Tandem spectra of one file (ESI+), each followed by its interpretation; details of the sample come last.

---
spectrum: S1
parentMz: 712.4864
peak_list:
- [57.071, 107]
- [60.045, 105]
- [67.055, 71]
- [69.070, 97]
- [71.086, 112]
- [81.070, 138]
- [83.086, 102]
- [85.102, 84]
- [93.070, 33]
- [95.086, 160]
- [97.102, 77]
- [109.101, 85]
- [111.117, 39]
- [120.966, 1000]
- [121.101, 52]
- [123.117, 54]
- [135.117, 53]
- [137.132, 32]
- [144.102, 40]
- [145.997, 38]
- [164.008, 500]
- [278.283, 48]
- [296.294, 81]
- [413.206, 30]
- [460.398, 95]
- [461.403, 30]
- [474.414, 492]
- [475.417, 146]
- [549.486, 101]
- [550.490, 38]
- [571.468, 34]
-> Fragments with one fitting formula: 135.117 C10H15+, 123.117 C9H15+, 121.101 C9H13+, 109.101 C8H13+, 97.102 C7H13+, 95.086 C7H11+, 85.102 C6H13+, 83.086 C6H11+, 81.070 C6H9+, 71.086 C5H11+, 69.070 C5H9+, 67.055 C5H7+, 60.045 C2H6NO+, 57.071 C4H9+. Formula: undetermined. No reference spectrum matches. It comes off at 1270 s.

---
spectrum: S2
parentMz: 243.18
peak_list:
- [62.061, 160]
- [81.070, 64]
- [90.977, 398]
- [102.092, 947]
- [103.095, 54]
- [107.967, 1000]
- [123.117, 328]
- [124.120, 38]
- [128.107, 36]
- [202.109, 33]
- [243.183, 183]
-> Fragments with one fitting formula: 102.092 C5H12NO+, 81.070 C6H9+, 62.061 C2H8NO+. Formula: undetermined. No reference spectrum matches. It comes off at 1269 s.

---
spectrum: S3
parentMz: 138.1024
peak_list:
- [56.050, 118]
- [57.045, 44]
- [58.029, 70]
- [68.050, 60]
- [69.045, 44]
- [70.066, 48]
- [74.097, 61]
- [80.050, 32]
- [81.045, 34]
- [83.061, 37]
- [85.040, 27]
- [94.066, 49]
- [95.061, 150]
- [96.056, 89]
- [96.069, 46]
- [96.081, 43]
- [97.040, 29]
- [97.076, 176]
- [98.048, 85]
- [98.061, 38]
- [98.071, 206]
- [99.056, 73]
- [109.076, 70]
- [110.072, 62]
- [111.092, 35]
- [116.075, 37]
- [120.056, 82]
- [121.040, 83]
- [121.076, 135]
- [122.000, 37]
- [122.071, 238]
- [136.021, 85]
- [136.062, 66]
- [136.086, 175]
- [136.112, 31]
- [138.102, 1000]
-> Fragments with one fitting formula: 122.071 C6H8N3+, 121.076 C7H9N2+, 111.092 C6H11N2+, 110.072 C5H8N3+, 109.076 C6H9N2+, 98.071 C4H8N3+, 97.076 C5H9N2+, 96.081 C6H10N+, 96.056 C4H6N3+, 95.061 C5H7N2+, 94.066 C6H8N+, 83.061 C4H7N2+, 81.045 C4H5N2+, 80.050 C5H6N+, 74.097 C4H12N+, 70.066 C4H8N+, 69.045 C3H5N2+, 68.050 C4H6N+, 57.045 C2H5N2+, 56.050 C3H6N+. Formula: undetermined. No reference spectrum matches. It comes off at 1273 s.

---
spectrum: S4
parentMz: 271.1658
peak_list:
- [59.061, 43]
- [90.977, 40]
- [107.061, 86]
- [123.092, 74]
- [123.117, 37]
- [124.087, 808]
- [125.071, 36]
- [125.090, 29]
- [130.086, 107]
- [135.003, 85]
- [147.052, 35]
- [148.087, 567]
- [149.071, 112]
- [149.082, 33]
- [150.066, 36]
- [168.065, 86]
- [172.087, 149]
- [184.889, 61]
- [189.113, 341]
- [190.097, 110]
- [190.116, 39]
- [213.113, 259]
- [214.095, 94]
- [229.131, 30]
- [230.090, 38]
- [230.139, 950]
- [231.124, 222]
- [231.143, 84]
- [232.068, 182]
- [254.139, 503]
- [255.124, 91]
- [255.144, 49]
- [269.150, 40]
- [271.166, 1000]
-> Fragments with one fitting formula: 124.087 C6H10N3+, 123.092 C7H11N2+, 107.061 C6H7N2+. Formula: undetermined. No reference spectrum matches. It comes off at 1272 s.

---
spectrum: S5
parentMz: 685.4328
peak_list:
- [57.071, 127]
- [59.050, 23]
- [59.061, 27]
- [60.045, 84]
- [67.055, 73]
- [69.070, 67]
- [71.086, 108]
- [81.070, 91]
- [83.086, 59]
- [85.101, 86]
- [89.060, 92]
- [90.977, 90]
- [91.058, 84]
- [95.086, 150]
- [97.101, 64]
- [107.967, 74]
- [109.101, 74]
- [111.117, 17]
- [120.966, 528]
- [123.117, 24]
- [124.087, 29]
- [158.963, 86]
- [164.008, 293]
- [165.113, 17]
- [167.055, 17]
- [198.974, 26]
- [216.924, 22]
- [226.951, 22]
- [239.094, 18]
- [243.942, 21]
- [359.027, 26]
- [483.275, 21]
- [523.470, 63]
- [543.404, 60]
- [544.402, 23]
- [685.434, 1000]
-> Fragments with one fitting formula: 124.087 C6H10N3+, 109.101 C8H13+, 97.101 C7H13+, 95.086 C7H11+, 89.060 C4H9O2+, 85.101 C6H13+, 83.086 C6H11+, 81.070 C6H9+, 71.086 C5H11+, 69.070 C5H9+, 67.055 C5H7+, 60.045 C2H6NO+, 59.061 C2H7N2+, 57.071 C4H9+. Formula: undetermined. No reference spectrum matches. It comes off at 1268 s.

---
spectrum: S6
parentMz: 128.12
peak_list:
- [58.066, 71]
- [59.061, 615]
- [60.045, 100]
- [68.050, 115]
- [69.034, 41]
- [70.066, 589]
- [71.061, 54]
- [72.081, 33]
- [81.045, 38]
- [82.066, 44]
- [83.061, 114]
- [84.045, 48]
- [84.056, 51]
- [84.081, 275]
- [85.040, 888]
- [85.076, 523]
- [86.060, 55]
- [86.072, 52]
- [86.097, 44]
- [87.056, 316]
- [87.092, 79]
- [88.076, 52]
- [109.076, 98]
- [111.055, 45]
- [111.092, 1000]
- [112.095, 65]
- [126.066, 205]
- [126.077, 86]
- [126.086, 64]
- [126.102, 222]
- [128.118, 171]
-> Fragments with one fitting formula: 126.102 C6H12N3+, 111.092 C6H11N2+, 87.092 C4H11N2+, 86.072 C3H8N3+, 85.076 C4H9N2+, 84.081 C5H10N+, 84.056 C3H6N3+, 83.061 C4H7N2+, 71.061 C3H7N2+, 70.066 C4H8N+, 68.050 C4H6N+, 59.061 C2H7N2+, 58.066 C3H8N+. Formula: undetermined. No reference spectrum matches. It comes off at 1273 s.

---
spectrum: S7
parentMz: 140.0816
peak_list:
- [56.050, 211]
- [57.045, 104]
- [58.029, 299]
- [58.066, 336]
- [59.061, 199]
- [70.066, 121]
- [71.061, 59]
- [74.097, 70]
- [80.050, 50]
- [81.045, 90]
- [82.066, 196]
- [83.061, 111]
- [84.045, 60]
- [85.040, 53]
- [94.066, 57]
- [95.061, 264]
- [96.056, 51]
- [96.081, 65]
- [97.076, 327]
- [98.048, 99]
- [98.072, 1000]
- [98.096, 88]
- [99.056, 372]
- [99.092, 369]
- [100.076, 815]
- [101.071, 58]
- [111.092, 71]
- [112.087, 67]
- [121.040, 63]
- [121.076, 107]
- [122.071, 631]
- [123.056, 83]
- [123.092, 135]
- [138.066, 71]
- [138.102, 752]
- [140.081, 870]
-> Fragments with one fitting formula: 138.066 C6H8N3O+, 123.056 C6H7N2O+, 122.071 C6H8N3+, 112.087 C5H10N3+, 101.071 C4H9N2O+, 99.056 C4H7N2O+, 98.072 C4H8N3+, 97.076 C5H9N2+, 96.081 C6H10N+, 96.056 C4H6N3+, 95.061 C5H7N2+, 94.066 C6H8N+, 85.040 C3H5N2O+, 84.045 C4H6NO+, 83.061 C4H7N2+, 82.066 C5H8N+, 81.045 C4H5N2+, 71.061 C3H7N2+, 70.066 C4H8N+, 59.061 C2H7N2+, 58.066 C3H8N+, 58.029 C2H4NO+, 57.045 C2H5N2+. Formula: undetermined. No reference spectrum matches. It comes off at 1269 s.

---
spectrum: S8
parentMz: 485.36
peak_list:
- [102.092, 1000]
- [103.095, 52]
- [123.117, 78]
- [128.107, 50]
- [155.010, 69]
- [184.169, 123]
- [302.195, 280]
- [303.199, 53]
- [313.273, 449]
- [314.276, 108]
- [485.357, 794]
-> Fragments with one fitting formula: 123.117 C9H15+, 102.092 C5H12NO+. Formula: undetermined. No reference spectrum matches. It comes off at 1270 s.

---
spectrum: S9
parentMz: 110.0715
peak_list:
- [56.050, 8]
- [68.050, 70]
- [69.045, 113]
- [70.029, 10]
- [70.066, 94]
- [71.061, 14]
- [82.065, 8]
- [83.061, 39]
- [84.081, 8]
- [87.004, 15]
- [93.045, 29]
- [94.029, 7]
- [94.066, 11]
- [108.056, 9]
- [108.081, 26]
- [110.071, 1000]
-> Fragments with one fitting formula: 108.056 C5H6N3+, 93.045 C5H5N2+, 83.061 C4H7N2+, 82.065 C5H8N+, 71.061 C3H7N2+, 69.045 C3H5N2+, 68.050 C4H6N+. Formula: undetermined. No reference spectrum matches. It comes off at 1269 s.

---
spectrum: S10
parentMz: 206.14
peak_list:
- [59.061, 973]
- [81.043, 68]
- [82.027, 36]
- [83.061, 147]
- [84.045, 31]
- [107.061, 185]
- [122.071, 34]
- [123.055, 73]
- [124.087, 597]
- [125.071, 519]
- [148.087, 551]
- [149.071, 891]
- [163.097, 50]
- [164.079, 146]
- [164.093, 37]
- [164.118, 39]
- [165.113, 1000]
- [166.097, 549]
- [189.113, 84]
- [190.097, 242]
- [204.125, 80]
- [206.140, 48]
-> Fragments with one fitting formula: 163.097 C7H15O4+, 124.087 C6H10N3+, 107.061 C6H7N2+, 83.061 C4H7N2+, 59.061 C2H7N2+. Formula: undetermined. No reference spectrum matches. It comes off at 1268 s.

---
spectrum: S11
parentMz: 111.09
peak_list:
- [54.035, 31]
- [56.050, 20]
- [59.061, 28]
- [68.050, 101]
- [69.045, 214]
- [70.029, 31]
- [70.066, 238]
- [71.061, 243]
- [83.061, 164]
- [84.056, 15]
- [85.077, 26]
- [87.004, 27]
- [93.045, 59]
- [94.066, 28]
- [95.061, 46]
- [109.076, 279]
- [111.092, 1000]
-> Fragments with one fitting formula: 109.076 C6H9N2+. Formula: undetermined. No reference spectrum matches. It comes off at 1272 s.

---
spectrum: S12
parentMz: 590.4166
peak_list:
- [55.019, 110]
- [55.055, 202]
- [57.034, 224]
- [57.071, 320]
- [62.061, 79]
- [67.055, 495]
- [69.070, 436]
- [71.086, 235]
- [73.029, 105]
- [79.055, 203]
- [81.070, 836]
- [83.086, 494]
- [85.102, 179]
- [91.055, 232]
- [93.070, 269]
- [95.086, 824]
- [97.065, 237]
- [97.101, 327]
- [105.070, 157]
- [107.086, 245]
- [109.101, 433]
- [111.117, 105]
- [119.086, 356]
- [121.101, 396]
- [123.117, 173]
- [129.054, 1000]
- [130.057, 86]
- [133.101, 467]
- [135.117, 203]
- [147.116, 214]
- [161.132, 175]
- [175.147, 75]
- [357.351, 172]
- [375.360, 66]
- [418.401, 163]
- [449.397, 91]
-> Fragments with one fitting formula: 123.117 C9H15+, 121.101 C9H13+, 119.086 C9H11+, 111.117 C8H15+, 109.101 C8H13+, 107.086 C8H11+, 105.070 C8H9+, 97.101 C7H13+, 97.065 C6H9O+, 95.086 C7H11+, 93.070 C7H9+, 91.055 C7H7+, 85.102 C6H13+, 83.086 C6H11+, 81.070 C6H9+, 79.055 C6H7+, 73.029 C3H5O2+, 71.086 C5H11+, 69.070 C5H9+, 67.055 C5H7+, 62.061 C2H8NO+, 57.071 C4H9+, 57.034 C3H5O+, 55.055 C4H7+, 55.019 C3H3O+. Formula: undetermined. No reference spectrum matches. It comes off at 1273 s.

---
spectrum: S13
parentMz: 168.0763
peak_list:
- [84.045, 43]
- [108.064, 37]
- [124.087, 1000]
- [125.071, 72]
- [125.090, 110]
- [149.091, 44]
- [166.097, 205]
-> Fragments with one fitting formula: 125.071 C6H9N2O+, 124.087 C6H10N3+. Formula: undetermined. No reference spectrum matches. It comes off at 1268 s.

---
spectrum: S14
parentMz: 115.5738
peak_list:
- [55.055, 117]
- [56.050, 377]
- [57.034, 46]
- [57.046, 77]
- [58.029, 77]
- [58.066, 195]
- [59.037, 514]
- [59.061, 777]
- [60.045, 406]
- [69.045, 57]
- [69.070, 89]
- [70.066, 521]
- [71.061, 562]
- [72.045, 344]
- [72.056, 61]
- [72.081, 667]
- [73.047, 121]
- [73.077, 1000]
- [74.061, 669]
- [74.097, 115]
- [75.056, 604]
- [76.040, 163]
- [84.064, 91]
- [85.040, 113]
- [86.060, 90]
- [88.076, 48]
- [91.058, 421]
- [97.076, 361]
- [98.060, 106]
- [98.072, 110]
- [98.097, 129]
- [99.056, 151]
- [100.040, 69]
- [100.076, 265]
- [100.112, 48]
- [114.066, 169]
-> Formula: undetermined. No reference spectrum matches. It comes off at 1272 s.

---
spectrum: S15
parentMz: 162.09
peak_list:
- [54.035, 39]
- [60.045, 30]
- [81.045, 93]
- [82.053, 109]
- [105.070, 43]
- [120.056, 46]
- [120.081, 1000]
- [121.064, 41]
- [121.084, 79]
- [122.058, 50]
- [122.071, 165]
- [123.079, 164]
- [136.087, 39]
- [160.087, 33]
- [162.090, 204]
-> Fragments with one fitting formula: 122.071 C6H8N3+, 120.081 C8H10N+. Formula: undetermined. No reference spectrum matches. It comes off at 1271 s.

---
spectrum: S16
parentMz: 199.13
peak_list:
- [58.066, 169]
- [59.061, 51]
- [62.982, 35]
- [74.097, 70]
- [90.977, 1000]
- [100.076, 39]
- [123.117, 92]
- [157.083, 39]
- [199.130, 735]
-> Formula: undetermined. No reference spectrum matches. It comes off at 1268 s.

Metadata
Species: Nostoc punctiforme
Acquired on: Q Exactive
Preparation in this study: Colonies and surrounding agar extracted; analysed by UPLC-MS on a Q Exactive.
Medium: BG110 agar (no nitrogen)
Strain: ATCC 29133 (PCC 73102)
Genotype: pks2 knockout
Extract: colony and surrounding agar
Study: Nostoc punctiforme ATCC 29133
Repository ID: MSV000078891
